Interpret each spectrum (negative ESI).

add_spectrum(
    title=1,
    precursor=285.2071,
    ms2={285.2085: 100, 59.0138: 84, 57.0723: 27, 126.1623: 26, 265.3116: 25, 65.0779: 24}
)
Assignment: Tentative composition C16H29O4-. The spectrum may be mixed. Elutes at 853 s. CE 30.

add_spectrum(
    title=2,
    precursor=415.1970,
    ms2={59.0138: (100, "C2H3O2-"), 87.0085: (23, "C3H3O3-"), 130.9633: 12, 84.0348: 12}
)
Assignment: Tentative composition C20H31O9-. (p = 0.84) The spectrum may be mixed. Elutes at 855 s. CE 30.

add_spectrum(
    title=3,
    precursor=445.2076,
    ms2={59.0140: (100, "C2H3O2-"), 143.0721: (28, "C7H11O3-"), 231.1064: 25, 440.6759: 24}
)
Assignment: Tentative composition C21H33O10-. (p = 0.54) The spectrum may be mixed. Elutes at 855 s. CE 30.

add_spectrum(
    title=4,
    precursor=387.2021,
    ms2={59.0138: (100, "C2H3O2-"), 387.2054: (44, "C19H31O8- precursor"), 87.0089: (28, "C3H3O3-"), 143.0717: (24, "C7H11O3-")}
)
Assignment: Tentative composition C19H31O8-. (p = 0.57). Elutes at 855 s. CE 30.

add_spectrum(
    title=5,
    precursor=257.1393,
    ms2={257.1400: (100, "C13H21O5- precursor"), 87.0087: (50, "C3H3O3-"), 73.0292: (34, "C3H5O2-"), 153.0928: (31, "C9H13O2-"), 59.0136: (27, "C2H3O2-"), 213.1145: 26, 151.8123: 24, 94.0841: 23, 71.9398: 22}
)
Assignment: Tentative composition C13H21O5-. (p = 0.83) The spectrum may be mixed. Elutes at 853 s. CE 30.

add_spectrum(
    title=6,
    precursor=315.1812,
    ms2={59.0138: (100, "C2H3O2-"), 87.0089: (31, "C3H3O3-"), 315.1830: (27, "C16H27O6- precursor"), 91.0215: 14}
)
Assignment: The ion is C16H27O6-. This scan alone may not settle the call. (p = 0.97) The spectrum may be mixed. Elutes at 855 s. CE 30.

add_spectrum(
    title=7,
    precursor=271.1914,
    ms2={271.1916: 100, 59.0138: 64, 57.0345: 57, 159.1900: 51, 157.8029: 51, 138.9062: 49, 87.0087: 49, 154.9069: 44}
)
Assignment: Tentative composition C15H27O4-. The spectrum may be mixed. Elutes at 855 s. CE 30.

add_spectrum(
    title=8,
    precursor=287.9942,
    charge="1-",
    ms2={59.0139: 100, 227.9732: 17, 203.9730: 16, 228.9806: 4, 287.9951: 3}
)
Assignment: Losses from the precursor: C2H4O2 to 227.9732. Ranked ion formulas (unconfirmed): C8H8N3O5P2- (100% of fragment height). Top candidate: [M-H]- of C8H9N3O5P2. Assuming C8H8N3O5P2-: main product ions: 227.9732 C6H4N3O3P2-, 203.9730 C4H4N3O3P2-, 59.0139 C2H3O2-. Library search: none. Elutes at 854 s. CE 30.

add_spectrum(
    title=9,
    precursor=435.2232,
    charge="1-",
    ms2={59.0139: (100, "C2H3O2-"), 57.0349: (88, "C3H5O-"), 51.0547: 60, 193.0306: 58, 139.0555: (57, "C11H7-"), 231.1998: 56, 214.9010: 55}
)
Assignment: Tentative composition C20H35O10-. This scan alone may not settle the call. (p = 0.77). Elutes at 853 s. CE 30.

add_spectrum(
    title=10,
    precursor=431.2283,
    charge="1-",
    ms2={59.0139: (100, "C2H3O2-"), 167.1060: 26, 143.0709: (26, "C7H11O3-"), 97.0660: (24, "C6H9O-"), 109.8771: 21, 87.0087: (20, "C3H3O3-")}
)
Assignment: Tentative composition C21H35O9-. (p = 0.85) The spectrum may be mixed. Elutes at 853 s. CE 30.

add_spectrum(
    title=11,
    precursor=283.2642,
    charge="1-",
    ms2={283.2643: (100, "C18H35O2- precursor"), 83.0503: (1, "C5H7O-"), 239.2011: (1, "C15H27O2- (C3H8 lost)")}
)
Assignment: Likely formula C18H36O2 ([M-H]-, ion C18H35O2-). This scan alone may not settle the call. (p = 0.70). Elutes at 856 s. CE 30.

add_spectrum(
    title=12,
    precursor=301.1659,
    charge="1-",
    ms2={301.1660: (100, "C15H25O6- precursor"), 59.0139: (13, "C2H3O2-"), 217.0725: (10, "C9H13O6- (C6H12 lost)"), 285.1343: (5, "C14H21O6- (CH4 lost)"), 87.0088: (5, "C3H3O3-"), 105.9940: 4, 281.7816: 4, 50.0676: 3, 141.9411: 3}
)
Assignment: Tentative composition C15H25O6-. (p = 0.53). Elutes at 856 s. CE 30.

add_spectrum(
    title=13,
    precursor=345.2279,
    ms2={59.0138: (100, "C2H3O2-"), 87.0087: (51, "C3H3O3-"), 87.0452: (23, "C4H7O2-"), 313.1059: 23, 113.0610: (19, "C6H9O2-"), 166.8374: 19}
)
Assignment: Tentative composition C18H33O6-. (p = 0.85) The spectrum may be mixed. Elutes at 854 s. CE 30.

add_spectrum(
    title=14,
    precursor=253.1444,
    ms2={209.1549: (100, "C13H21O2- (CO2 lost)"), 151.0760: (20, "C9H11O2-"), 144.0507: 19}
)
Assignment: Likely formula C14H22O4 ([M-H]-, ion C14H21O4-). (p = 0.76) The spectrum may be mixed. Elutes at 853 s. CE 30.
Structure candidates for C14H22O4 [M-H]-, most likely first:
C=C1C(=O)OC(CCCCCCCC)C1C(=O)O, p=26%
something else, p=74%

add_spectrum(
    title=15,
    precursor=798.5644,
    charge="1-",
    ms2={279.2332: (100, "C18H31O2-"), 798.5685: (17, "C44H81NO9P- precursor"), 293.2526: 9, 104.9158: 7, 154.9868: 7, 566.9150: 7, 270.1820: 6, 420.1642: 5}
)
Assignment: Tentative composition C44H81NO9P-. (p = 0.69). Elutes at 854 s. CE 30.
Structure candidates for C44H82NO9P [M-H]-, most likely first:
CCCCCCC=CC=CCCCCCCCC(=O)OC(COC(=O)CC)COP(=O)(O)OCCNC(=O)CCCCCCCCCCCCCCCCC, p=10%
CCCCCC=CCC=CCCCCCCCC(=O)OCC(COP(=O)(O)OCCNC(=O)CCCCCCC)OC(=O)CCCCCCCCCCCC, p=5%
CCCCCC=CCC=CCCCCCCCC(=O)OCC(COP(=O)(O)OCCNC(=O)CCCCC)OC(=O)CCCCCCCCCCCCCC, p=5%
something else, p=80%

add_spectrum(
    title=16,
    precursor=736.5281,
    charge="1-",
    ms2={303.2329: (100, "C20H31O2-"), 289.2171: (100, "C19H29O2-"), 450.2993: (17, "C22H45NO6P-"), 464.3152: (17, "C23H47NO6P-"), 245.2269: (10, "C18H29-"), 736.5299: (8, "C42H75NO7P- precursor"), 259.2442: 8, 718.7857: 8, 149.8594: 8, 275.2035: 8}
)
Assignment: Likely formula C42H76NO7P ([M-H]-, ion C42H75NO7P-). Class: Glycerophospholipids. (p = 0.93). Elutes at 854 s. CE 30.

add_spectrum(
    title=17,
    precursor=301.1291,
    ms2={59.0137: (100, "C2H3O2-"), 217.0734: 53, 285.1344: 46, 87.0086: (34, "C3H3O3-"), 73.0291: (27, "C3H5O2-"), 301.1313: (21, "C14H21O7- precursor")}
)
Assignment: Tentative composition C14H21O7-. (p = 0.59) The spectrum may be mixed. Elutes at 854 s. CE 30.

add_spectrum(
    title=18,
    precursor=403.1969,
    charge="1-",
    ms2={59.0138: (100, "C2H3O2-"), 57.0347: (29, "C3H5O-"), 57.9159: 23, 76.0074: 20}
)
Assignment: Tentative composition C19H31O9-. (p = 0.73) The spectrum may be mixed. Elutes at 855 s. CE 30.

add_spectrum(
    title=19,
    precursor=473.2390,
    ms2={59.0139: (100, "C2H3O2-"), 87.0088: (33, "C3H3O3-"), 417.4072: 28, 259.1931: 27, 135.8199: 27}
)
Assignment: Tentative composition C23H37O10-. This scan alone may not settle the call. (p = 0.74) The spectrum may be mixed. Elutes at 853 s. CE 30.

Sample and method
Sample origin: Caenorhabditis elegans
Acquired on: Thermo Orbitrap ID-X Tribrid
Run details: method: negative mode lipidomics, C18; medium: NGM plates with OP50, 51 mM NaCl; genotype: wild type; time: day 1 adult; material: whole worms (day 1 adults); chromatography: Reversed phase; Thermo Accucore Vanquish C18+ UHPLC (100 x 2.1mm, 1.5um)
Dataset: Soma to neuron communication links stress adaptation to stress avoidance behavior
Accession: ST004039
